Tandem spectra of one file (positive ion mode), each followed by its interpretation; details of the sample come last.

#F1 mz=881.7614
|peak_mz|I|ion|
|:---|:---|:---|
|579.530|1000||
|580.534|970||
|607.559|863||
|95.086|839|C7H11+|
|881.761|816|precursor|
|608.564|648||
|71.086|643|C5H11+|
|582.547|628||
|581.542|599||
|109.102|562|C8H13+|
|81.070|550|C6H9+|
|97.102|514|C7H13+|
|85.101|491|C6H13+|
|83.086|466|C6H11+|
Identity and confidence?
Best ion formula, uncertain: C55H102NaO6+. Class: Glycerolipids. Confidence 0.75. The spectrum may be mixed. Retention 21.4 min. CE 27.5.

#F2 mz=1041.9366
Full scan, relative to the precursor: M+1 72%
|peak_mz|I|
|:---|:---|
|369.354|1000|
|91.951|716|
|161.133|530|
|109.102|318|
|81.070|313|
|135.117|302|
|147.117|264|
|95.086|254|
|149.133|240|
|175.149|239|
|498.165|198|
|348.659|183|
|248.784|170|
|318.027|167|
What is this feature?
Unknown. Retention 21.4 min. CE 27.5.

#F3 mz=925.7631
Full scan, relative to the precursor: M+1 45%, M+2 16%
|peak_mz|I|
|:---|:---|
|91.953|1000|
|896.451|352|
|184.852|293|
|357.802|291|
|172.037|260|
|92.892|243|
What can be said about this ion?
The ion is C57H106KO6+. This ion alone may not settle the call. Much of the strong signal is not assigned to this ion. Retention 21.4 min. CE 27.5.

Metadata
Instrument: Thermo Q Exactive Orbitrap
Sample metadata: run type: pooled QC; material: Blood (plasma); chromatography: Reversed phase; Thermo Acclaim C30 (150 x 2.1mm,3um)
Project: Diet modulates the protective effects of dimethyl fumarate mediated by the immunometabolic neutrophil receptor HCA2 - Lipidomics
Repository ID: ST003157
